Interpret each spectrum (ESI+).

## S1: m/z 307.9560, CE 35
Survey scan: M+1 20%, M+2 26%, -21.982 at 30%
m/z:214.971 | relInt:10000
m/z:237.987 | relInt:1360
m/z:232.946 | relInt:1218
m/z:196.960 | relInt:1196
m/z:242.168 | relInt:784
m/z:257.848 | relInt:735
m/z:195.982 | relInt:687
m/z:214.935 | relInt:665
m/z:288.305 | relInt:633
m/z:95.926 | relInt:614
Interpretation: Reads as inorganic or metal-containing ion. Retention time: 1356 s.

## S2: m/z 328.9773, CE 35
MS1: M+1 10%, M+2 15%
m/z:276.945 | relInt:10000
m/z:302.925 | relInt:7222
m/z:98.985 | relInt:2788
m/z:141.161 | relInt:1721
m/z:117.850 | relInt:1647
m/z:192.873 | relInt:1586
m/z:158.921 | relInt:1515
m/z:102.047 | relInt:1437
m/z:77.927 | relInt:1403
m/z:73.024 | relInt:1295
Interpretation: Reads as inorganic or metal-containing ion. Retention time: 1357 s.

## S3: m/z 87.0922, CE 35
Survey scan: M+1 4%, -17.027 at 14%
m/z:70.066 | relInt:10000 | id:C4H8N+ (loss of NH3)
m/z:87.092 | relInt:1792 | id:precursor
m/z:53.039 | relInt:305
m/z:58.066 | relInt:303
Interpretation: C4H11N2+; most likely C4H10N2 as [M+H]+. No structure assigned. Retention time: 1352 s.
Ranked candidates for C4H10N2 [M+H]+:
- 2-methylprop-1-ene-1,1-diamine, CC(C)=C(N)N, p=11%
- 1-imino-2-methylpropan-2-amine, CC(C)(N)C=N, p=4%
- but-3-ene-1,1-diamine, C=CCC(N)N, p=4%
- 2-(methylideneamino)propan-2-amine, C=NC(C)(C)N, p=4%
- pyrrolidin-3-amine, NC1CCNC1, p=3%
- none of these, p=74%

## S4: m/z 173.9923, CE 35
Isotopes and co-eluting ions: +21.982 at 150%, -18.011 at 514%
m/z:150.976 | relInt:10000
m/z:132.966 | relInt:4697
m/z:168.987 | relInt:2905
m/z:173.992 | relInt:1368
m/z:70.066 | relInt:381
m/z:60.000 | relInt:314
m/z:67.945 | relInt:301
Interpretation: Reads as inorganic or metal-containing ion. Retention time: 1356 s.

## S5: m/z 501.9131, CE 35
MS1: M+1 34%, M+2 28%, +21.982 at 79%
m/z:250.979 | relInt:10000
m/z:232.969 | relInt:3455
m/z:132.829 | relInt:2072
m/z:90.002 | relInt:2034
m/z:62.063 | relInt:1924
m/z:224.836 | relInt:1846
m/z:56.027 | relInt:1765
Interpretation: Reads as inorganic or metal-containing ion. Retention time: 1362 s.

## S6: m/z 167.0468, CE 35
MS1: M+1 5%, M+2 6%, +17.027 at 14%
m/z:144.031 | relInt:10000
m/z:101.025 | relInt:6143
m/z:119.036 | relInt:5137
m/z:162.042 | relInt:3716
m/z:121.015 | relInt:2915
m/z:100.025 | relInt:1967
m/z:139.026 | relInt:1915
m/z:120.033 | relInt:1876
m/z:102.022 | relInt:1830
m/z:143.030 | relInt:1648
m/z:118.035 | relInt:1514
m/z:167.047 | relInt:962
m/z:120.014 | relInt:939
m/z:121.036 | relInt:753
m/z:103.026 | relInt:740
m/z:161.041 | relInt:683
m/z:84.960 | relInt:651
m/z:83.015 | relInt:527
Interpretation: Formula: undetermined. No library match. Retention time: 1358 s.

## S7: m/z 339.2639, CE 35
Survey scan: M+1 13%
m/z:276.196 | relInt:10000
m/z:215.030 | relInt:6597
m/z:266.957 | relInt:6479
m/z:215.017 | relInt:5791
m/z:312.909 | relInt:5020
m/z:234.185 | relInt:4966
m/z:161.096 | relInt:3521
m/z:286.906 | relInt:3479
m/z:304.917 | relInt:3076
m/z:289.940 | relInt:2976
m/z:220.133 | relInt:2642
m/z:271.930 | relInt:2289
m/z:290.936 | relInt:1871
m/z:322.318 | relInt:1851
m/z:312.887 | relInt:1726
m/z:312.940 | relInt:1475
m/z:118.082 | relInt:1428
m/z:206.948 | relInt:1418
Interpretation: Ion formula probably C19H35N2O3+. Much of the strong signal is not assigned to this ion. Retention time: 1361 s.

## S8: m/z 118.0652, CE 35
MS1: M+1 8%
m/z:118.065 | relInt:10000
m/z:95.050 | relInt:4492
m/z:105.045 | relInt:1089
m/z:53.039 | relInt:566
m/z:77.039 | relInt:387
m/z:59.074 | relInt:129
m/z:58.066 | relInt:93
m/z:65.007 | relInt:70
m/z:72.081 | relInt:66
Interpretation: Ion formula probably C8H8N+. Retention time: 1352 s.

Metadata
Mass spectrometer: Q Exactive
Preparation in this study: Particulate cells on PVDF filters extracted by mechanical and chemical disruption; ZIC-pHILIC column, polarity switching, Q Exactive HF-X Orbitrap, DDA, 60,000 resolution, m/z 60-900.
This injection: setting: Puget Sound seawater, 8 m depth, summer; latitude and longitude as deposited: 48.15 N, 123.01 W; treatment: 13C7,15N-labelled homarine; method: HILIC positive mode DDA; material: marine particulate matter on filter; time: 48 hours; dose: 90 nM
Data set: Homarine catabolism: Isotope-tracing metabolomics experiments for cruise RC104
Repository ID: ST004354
